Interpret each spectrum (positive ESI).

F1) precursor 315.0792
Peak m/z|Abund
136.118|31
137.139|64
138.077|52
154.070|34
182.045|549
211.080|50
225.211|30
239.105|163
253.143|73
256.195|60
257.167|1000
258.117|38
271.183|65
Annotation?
Ion formula probably C10H16N2NaO8+. This scan alone may not settle the call. Much of the strong signal is not assigned to this ion. Observed at 161 s.

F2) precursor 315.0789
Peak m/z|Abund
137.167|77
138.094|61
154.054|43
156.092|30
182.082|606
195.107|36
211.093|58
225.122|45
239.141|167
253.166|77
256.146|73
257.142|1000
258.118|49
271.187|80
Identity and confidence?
Ion formula C10H16N2NaO8+; adduct and structure open. This scan alone may not settle the call. Much of the strong signal is not assigned to this ion. Observed at 161 s.

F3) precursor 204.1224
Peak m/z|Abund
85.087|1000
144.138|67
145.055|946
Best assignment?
Ion formula probably C9H18NO4+. This scan alone may not settle the call. Estimated probability 0.71. Observed at 162 s.

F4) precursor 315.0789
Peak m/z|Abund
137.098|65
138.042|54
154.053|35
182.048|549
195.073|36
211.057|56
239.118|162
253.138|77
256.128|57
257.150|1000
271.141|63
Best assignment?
Ion formula C10H16N2NaO8+; adduct and structure open. This scan alone may not settle the call. Much of the strong signal is not assigned to this ion. Observed at 162 s.

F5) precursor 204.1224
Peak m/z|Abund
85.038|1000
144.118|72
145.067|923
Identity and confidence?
Ion formula probably C9H18NO4+. This scan alone may not settle the call. Much of the strong signal is not assigned to this ion. Observed at 163 s.

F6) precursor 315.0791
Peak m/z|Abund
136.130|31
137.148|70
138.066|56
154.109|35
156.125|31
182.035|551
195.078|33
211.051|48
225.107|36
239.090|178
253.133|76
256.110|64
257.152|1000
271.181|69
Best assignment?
Ion formula probably C10H16N2NaO8+. This scan alone may not settle the call. Much of the strong signal is not assigned to this ion. Observed at 163 s.

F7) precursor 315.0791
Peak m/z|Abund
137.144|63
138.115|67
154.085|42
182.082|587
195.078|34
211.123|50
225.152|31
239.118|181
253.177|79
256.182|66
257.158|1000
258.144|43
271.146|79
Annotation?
Ion formula probably C10H16N2NaO8+. This scan alone may not settle the call. Much of the strong signal is not assigned to this ion. Observed at 164 s.

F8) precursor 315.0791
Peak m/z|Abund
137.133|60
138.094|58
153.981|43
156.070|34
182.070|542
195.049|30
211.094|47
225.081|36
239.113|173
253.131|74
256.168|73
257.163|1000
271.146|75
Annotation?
Ion formula probably C10H16N2NaO8+. This scan alone may not settle the call. Much of the strong signal is not assigned to this ion. Observed at 165 s.

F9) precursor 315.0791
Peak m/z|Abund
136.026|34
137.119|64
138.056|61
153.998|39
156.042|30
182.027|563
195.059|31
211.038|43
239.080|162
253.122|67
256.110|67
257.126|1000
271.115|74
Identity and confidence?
Ion formula probably C10H16N2NaO8+. This scan alone may not settle the call. Much of the strong signal is not assigned to this ion. Observed at 166 s.

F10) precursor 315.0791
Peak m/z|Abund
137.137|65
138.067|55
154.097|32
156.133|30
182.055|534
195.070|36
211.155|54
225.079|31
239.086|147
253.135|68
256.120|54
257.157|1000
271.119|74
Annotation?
Ion formula probably C10H16N2NaO8+. This scan alone may not settle the call. Much of the strong signal is not assigned to this ion. Observed at 167 s.

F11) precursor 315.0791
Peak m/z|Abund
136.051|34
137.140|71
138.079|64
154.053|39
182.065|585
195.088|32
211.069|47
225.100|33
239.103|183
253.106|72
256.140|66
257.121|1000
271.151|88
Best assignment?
Ion formula probably C10H16N2NaO8+. This scan alone may not settle the call. Much of the strong signal is not assigned to this ion. Observed at 168 s.

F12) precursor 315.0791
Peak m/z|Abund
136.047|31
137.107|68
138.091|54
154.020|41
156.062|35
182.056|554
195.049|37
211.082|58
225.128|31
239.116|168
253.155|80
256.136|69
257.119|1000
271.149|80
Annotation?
Ion formula probably C10H16N2NaO8+. This scan alone may not settle the call. Much of the strong signal is not assigned to this ion. Observed at 169 s.

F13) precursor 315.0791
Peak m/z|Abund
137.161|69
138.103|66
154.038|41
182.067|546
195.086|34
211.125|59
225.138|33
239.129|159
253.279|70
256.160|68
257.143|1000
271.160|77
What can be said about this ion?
Ion formula probably C10H16N2NaO8+. This scan alone may not settle the call. Much of the strong signal is not assigned to this ion. Observed at 169 s.

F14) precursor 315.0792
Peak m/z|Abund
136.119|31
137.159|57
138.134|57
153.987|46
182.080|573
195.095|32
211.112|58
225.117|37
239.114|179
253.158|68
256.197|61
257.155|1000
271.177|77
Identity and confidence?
Ion formula probably C10H16N2NaO8+. This scan alone may not settle the call. Much of the strong signal is not assigned to this ion. Observed at 170 s.

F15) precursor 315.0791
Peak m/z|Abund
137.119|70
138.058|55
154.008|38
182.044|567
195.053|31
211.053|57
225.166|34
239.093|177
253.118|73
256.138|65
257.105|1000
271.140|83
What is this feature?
Ion formula probably C10H16N2NaO8+. This scan alone may not settle the call. Much of the strong signal is not assigned to this ion. Observed at 171 s.

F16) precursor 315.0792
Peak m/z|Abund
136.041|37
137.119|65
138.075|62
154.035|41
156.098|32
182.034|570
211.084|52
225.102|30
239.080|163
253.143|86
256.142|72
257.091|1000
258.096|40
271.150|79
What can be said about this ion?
Ion formula probably C10H16N2NaO8+. This scan alone may not settle the call. Much of the strong signal is not assigned to this ion. Observed at 172 s.

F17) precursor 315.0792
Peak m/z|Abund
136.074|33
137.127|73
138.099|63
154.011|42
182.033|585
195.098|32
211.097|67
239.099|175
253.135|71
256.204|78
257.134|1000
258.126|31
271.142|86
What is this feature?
Ion formula probably C10H16N2NaO8+. This scan alone may not settle the call. Much of the strong signal is not assigned to this ion. Observed at 173 s.

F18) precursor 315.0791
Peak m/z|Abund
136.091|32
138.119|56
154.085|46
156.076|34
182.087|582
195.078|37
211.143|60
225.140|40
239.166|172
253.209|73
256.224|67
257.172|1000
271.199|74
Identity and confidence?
Ion formula probably C10H16N2NaO8+. This scan alone may not settle the call. Much of the strong signal is not assigned to this ion. Observed at 174 s.

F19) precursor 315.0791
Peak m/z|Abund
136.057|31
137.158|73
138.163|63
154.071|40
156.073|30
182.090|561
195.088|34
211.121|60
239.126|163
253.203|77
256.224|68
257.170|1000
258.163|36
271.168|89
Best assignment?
Ion formula probably C10H16N2NaO8+. This scan alone may not settle the call. Much of the strong signal is not assigned to this ion. Observed at 175 s.

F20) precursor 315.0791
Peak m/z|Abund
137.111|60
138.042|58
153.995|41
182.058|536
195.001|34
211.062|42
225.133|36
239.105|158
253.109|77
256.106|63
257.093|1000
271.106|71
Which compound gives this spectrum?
Ion formula probably C10H16N2NaO8+. This scan alone may not settle the call. Much of the strong signal is not assigned to this ion. Observed at 176 s.

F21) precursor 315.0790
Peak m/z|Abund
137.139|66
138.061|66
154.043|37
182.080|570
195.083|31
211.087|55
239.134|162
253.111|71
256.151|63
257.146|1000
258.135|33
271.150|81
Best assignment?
Ion formula probably C10H16N2NaO8+. This scan alone may not settle the call. Much of the strong signal is not assigned to this ion. Observed at 177 s.

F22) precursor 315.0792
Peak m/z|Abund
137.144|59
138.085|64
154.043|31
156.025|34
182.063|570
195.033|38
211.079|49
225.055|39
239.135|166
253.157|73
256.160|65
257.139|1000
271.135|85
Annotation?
Ion formula probably C10H16N2NaO8+. This scan alone may not settle the call. Much of the strong signal is not assigned to this ion. Observed at 178 s.

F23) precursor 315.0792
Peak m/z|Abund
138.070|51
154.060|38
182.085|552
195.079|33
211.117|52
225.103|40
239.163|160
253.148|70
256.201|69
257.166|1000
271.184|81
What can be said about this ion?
Ion formula probably C10H16N2NaO8+. This scan alone may not settle the call. Much of the strong signal is not assigned to this ion. Observed at 178 s.

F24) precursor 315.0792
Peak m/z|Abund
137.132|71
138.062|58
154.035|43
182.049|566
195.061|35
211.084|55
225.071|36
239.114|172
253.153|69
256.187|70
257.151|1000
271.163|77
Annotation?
Ion formula probably C10H16N2NaO8+. This scan alone may not settle the call. Much of the strong signal is not assigned to this ion. Observed at 179 s.

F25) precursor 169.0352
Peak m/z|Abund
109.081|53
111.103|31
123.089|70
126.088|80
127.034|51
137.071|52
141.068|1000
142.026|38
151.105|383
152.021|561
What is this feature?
Ion formula probably C5H5N4O3+. This scan alone may not settle the call. Much of the strong signal is not assigned to this ion. Observed at 180 s.

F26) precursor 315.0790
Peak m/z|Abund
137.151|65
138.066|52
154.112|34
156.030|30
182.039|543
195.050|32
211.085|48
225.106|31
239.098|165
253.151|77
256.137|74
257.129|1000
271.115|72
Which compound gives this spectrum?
Ion formula probably C10H16N2NaO8+. This scan alone may not settle the call. Much of the strong signal is not assigned to this ion. Observed at 180 s.

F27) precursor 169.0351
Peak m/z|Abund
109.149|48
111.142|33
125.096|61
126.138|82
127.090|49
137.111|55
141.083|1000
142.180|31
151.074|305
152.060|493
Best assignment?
Ion formula C5H5N4O3+; adduct and structure open. This scan alone may not settle the call. Much of the strong signal is not assigned to this ion. Observed at 181 s.

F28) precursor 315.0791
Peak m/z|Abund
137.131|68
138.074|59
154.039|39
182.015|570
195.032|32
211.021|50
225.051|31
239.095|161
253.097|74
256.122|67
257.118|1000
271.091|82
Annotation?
Ion formula probably C10H16N2NaO8+. This scan alone may not settle the call. Much of the strong signal is not assigned to this ion. Observed at 181 s.

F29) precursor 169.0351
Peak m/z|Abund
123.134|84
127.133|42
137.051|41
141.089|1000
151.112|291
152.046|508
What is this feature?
Ion formula probably C5H5N4O3+. This scan alone may not settle the call. Much of the strong signal is not assigned to this ion. Observed at 182 s.

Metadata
Source: Homo sapiens
Mass spectrometer: LTQ Orbitrap Velos (Thermo Scientific)
Preparation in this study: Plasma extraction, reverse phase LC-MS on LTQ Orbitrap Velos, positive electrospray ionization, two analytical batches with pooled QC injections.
Sample: material: maternal plasma
Title: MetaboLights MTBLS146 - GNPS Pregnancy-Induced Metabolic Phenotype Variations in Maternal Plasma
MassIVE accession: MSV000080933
